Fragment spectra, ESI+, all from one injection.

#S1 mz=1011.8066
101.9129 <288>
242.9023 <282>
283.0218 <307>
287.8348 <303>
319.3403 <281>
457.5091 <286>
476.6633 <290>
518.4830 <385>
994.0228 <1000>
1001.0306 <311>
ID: Tentative composition C65H107N2O6+. Another ion of the same compound would help confirm this. RT 72.5 min.

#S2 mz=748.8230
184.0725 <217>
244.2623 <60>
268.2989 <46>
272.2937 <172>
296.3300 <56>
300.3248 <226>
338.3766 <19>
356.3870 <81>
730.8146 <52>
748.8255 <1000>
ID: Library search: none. No formula scored well. Mass differences fit H2O to 730.8146. RT 72.5 min.

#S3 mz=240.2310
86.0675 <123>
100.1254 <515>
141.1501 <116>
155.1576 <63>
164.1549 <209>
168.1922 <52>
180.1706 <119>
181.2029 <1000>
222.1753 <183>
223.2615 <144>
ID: Composition C15H30NO+; not identified further. This scan alone may not settle the call. Some main peaks are unassigned, so the spectrum may be mixed. RT 72.6 min.

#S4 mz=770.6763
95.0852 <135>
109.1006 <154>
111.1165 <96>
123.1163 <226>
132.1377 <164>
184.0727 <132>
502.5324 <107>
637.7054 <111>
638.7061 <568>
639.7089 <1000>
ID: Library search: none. No formula scored well. Fragments with one fitting formula: 132.1377 C7H18NO+, 123.1163 C9H15+, 111.1165 C8H15+, 109.1006 C8H13+, 95.0852 C7H11+. RT 72.6 min.

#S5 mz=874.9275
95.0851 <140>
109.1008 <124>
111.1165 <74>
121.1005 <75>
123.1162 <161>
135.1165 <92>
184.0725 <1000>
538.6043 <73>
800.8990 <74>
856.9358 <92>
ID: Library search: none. No formula scored well. Fragments with one fitting formula: 135.1165 C10H15+, 123.1162 C9H15+, 121.1005 C9H13+, 111.1165 C8H15+, 109.1008 C8H13+, 95.0851 C7H11+. RT 72.7 min.

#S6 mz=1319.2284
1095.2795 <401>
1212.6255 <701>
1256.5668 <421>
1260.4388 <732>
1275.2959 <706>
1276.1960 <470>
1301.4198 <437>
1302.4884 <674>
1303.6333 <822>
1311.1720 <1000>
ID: Tentative composition C90H160NO4+. Another ion of the same compound would help confirm this. Some main peaks are unassigned, so the spectrum may be mixed. RT 72.7 min.

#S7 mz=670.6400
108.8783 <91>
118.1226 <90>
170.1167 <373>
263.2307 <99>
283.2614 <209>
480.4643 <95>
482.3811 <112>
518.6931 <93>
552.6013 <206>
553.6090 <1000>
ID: Likely inorganic or metal-containing ion. RT 72.7 min.

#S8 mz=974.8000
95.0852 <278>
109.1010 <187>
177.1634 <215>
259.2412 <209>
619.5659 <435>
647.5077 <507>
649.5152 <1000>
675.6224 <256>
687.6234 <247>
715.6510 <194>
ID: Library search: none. No formula scored well. Fragments with one fitting formula: 109.1010 C8H13+, 95.0852 C7H11+. RT 72.9 min.

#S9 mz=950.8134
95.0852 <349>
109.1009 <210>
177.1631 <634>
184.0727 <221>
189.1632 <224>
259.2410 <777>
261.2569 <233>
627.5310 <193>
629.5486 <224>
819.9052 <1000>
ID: Tentative composition C61H108NO6+. RT 73.0 min.
Peaks:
  95.0852 C7H11+
  109.1009 C8H13+
  177.1631 C13H21+
  184.0727 C9H12O4+•
  189.1632 C14H21+
  259.2410 C19H31+
  261.2569 C19H33+
  627.5310 C41H71O4+
  629.5486 C41H73O4+

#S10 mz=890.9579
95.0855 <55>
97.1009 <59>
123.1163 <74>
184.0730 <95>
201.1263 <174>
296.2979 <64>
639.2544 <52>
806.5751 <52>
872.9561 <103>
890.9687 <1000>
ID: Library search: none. No formula scored well. Fragments with one fitting formula: 123.1163 C9H15+, 97.1009 C7H13+, 95.0855 C7H11+. RT 73.1 min.

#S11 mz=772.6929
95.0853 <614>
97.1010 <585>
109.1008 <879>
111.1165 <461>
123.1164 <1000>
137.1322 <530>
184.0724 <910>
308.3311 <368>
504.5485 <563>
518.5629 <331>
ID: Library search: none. No formula scored well. Fragments with one fitting formula: 137.1322 C10H17+, 123.1164 C9H15+, 111.1165 C8H15+, 109.1008 C8H13+, 97.1010 C7H13+, 95.0853 C7H11+. RT 73.1 min.

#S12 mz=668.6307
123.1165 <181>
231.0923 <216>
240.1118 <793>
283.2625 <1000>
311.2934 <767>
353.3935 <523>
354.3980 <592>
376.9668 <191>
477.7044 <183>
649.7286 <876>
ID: Tentative composition C45H82NO2+. This scan alone may not settle the call. RT 73.1 min.

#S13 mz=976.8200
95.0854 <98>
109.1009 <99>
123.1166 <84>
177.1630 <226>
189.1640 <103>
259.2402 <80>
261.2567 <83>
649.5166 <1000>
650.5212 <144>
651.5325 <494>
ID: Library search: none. No formula scored well. Fragments with one fitting formula: 123.1166 C9H15+, 109.1009 C8H13+, 95.0854 C7H11+. RT 73.3 min.

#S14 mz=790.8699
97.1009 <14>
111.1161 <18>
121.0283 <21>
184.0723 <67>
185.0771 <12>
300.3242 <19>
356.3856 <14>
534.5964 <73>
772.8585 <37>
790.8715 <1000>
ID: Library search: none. No formula scored well. Mass differences fit H2O to 772.8585. Fragments with one fitting formula: 111.1161 C8H15+, 97.1009 C7H13+. RT 73.4 min.

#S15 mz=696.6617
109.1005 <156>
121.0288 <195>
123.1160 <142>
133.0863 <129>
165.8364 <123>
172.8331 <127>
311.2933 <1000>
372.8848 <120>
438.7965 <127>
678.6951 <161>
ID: Tentative composition C47H86NO2+. RT 73.6 min.

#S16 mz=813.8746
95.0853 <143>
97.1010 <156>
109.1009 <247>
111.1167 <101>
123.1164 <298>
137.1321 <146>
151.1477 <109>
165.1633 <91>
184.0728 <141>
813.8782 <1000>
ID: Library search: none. No formula scored well. Fragments with one fitting formula: 165.1633 C12H21+, 151.1477 C11H19+, 137.1321 C10H17+, 123.1164 C9H15+, 111.1167 C8H15+, 109.1009 C8H13+, 97.1010 C7H13+, 95.0853 C7H11+. RT 73.7 min.

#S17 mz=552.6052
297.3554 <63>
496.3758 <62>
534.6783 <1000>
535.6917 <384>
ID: Tentative composition C37H78NO+. RT 73.7 min.

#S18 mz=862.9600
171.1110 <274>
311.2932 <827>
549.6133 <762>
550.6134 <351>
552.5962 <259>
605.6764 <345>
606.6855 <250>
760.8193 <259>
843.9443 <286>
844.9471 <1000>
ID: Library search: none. No formula scored well. RT 73.7 min.

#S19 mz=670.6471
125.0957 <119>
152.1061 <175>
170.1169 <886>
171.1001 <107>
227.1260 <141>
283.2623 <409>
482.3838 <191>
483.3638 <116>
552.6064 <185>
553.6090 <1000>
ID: Tentative composition C45H84NO2+. RT 73.8 min.
Peaks:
  125.0957 C8H13O+
  152.1061 C9H14NO+
  170.1169 C9H16NO2+
  283.2623 C18H35O2+
  552.6064 C37H78NO+ loss of C8H6O

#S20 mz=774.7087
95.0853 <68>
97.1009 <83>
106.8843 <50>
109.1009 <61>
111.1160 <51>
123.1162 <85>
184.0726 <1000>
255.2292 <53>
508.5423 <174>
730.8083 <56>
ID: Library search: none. No formula scored well. Fragments with one fitting formula: 123.1162 C9H15+, 111.1160 C8H15+, 109.1009 C8H13+, 97.1009 C7H13+, 95.0853 C7H11+. RT 73.8 min.

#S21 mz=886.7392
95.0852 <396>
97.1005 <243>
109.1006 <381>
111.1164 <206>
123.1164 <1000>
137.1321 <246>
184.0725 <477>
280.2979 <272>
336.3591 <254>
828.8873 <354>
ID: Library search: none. No formula scored well. Fragments with one fitting formula: 137.1321 C10H17+, 123.1164 C9H15+, 111.1164 C8H15+, 109.1006 C8H13+, 97.1005 C7H13+, 95.0852 C7H11+. RT 73.8 min.

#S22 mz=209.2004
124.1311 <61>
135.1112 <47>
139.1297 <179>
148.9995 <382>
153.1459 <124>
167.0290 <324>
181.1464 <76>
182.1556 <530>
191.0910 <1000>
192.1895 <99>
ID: Composition C13H25N2+; not identified further. This scan alone may not settle the call. Some main peaks are unassigned, so the spectrum may be mixed. RT 73.9 min.

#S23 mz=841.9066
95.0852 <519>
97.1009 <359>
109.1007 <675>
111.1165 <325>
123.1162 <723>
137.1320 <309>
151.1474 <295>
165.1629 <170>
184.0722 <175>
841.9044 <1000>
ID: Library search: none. No formula scored well. Fragments with one fitting formula: 165.1629 C12H21+, 151.1474 C11H19+, 137.1320 C10H17+, 123.1162 C9H15+, 111.1165 C8H15+, 109.1007 C8H13+, 97.1009 C7H13+, 95.0852 C7H11+. RT 74.0 min.

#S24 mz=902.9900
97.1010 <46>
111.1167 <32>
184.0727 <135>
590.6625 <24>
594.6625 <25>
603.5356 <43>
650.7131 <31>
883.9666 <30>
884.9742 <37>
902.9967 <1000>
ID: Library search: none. No formula scored well. Fragments with one fitting formula: 111.1167 C8H15+, 97.1010 C7H13+. RT 74.1 min.

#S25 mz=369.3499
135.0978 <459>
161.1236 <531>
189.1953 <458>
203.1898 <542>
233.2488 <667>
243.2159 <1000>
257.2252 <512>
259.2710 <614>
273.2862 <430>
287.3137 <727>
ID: Tentative composition C27H45+. This scan alone may not settle the call. Some main peaks are unassigned, so the spectrum may be mixed. RT 74.1 min.

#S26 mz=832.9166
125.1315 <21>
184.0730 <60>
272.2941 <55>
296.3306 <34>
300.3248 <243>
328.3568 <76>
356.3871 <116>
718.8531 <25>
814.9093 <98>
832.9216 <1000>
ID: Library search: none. No formula scored well. Mass differences fit H2O to 814.9093. Fragments with one fitting formula: 125.1315 C9H17+. RT 74.3 min.

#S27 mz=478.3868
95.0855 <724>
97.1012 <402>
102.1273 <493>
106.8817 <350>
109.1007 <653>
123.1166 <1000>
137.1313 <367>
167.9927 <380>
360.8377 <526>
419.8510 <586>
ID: Composition C29H52NO4+; not identified further. RT 74.3 min.

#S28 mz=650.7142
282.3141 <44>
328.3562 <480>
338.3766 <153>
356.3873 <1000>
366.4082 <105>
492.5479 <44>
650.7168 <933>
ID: Tentative composition C44H92NO+. RT 74.3 min.
Peaks:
  282.3141 C19H40N+
  328.3562 C21H46NO+
  338.3766 C23H48N+
  356.3873 C23H50NO+
  366.4082 C25H52N+
  492.5479 C34H70N+ loss of C10H22O
  650.7168 precursor

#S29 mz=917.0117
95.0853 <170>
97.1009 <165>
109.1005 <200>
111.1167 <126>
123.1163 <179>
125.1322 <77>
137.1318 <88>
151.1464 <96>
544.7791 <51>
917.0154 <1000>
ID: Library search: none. No formula scored well. Fragments with one fitting formula: 137.1318 C10H17+, 125.1322 C9H17+, 123.1163 C9H15+, 111.1167 C8H15+, 109.1005 C8H13+, 97.1009 C7H13+, 95.0853 C7H11+. RT 74.4 min.

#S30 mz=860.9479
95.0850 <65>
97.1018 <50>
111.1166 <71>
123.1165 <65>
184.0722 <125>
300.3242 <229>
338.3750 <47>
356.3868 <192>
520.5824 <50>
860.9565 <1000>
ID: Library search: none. No formula scored well. Fragments with one fitting formula: 123.1165 C9H15+, 111.1166 C8H15+, 97.1018 C7H13+, 95.0850 C7H11+. RT 74.5 min.

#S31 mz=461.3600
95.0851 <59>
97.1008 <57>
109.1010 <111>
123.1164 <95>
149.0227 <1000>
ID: C29H49O4+; most likely C29H48O4 as [M+H]+. No structure assigned. Likely class: Benzene and substituted derivatives. RT 74.7 min.
Ranked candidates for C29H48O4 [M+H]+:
  1-O-decyl 2-O-undecyl benzene-1,2-dicarboxylate, CCCCCCCCCCCOC(=O)c1ccccc1C(=O)OCCCCCCCCCC (0.19)
  2-henicosoxycarbonylbenzoic acid, CCCCCCCCCCCCCCCCCCCCCOC(=O)c1ccccc1C(=O)O (0.07)
  1-O-decyl 2-O-(9-methyldecyl) benzene-1,2-dicarboxylate, CCCCCCCCCCOC(=O)c1ccccc1C(=O)OCCCCCCCCC(C)C (0.03)
  not listed (0.71)
Peaks:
  95.0851 C7H11+
  97.1008 C7H13+
  109.1010 C8H13+
  123.1164 C9H15+
  149.0227 C8H5O3+

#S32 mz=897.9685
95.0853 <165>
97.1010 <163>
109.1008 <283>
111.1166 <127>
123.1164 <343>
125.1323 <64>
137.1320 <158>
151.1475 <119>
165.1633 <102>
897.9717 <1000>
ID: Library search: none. No formula scored well. Fragments with one fitting formula: 165.1633 C12H21+, 151.1475 C11H19+, 137.1320 C10H17+, 125.1323 C9H17+, 123.1164 C9H15+, 111.1166 C8H15+, 109.1008 C8H13+, 97.1010 C7H13+, 95.0853 C7H11+. RT 74.7 min.

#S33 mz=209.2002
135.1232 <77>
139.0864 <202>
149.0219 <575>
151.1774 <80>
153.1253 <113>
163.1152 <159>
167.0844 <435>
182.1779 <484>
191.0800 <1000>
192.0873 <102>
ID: Composition C13H25N2+; not identified further. This scan alone may not settle the call. Some main peaks are unassigned, so the spectrum may be mixed. RT 74.9 min.

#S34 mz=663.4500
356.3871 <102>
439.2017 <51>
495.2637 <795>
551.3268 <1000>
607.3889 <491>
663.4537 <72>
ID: [M+H]+ of C42H63O4P; best candidate, uncertain: Tris(2,4-di-tert-butylphenyl)phosphate, CC(C)(C)c1ccc(OP(=O)(Oc2ccc(C(C)(C)C)cc2C(C)(C)C)Oc2ccc(C(C)(C)C)cc2C(C)(C)C)c(C(C)(C)C)c1. RT 75.0 min.
Ranked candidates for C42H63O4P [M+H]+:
  Tris(2,4-di-tert-butylphenyl)phosphate, CC(C)(C)c1ccc(OP(=O)(Oc2ccc(C(C)(C)C)cc2C(C)(C)C)Oc2ccc(C(C)(C)C)cc2C(C)(C)C)c(C(C)(C)C)c1 (0.65)
  not listed (0.35)
Peaks:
  439.2017 C26H32O4P+
  495.2637 C30H40O4P+ loss of C12H24
  551.3268 C34H48O4P+ loss of C8H16
  607.3889 C38H56O4P+ loss of C4H8
  663.4537 precursor

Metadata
Source: Homo sapiens
MS platform: LTQ Orbitrap Velos
Time: 0 h
Treatment: icMERS-CoV infection
Method: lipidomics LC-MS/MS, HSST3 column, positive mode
Material: primary lung fibroblasts
Data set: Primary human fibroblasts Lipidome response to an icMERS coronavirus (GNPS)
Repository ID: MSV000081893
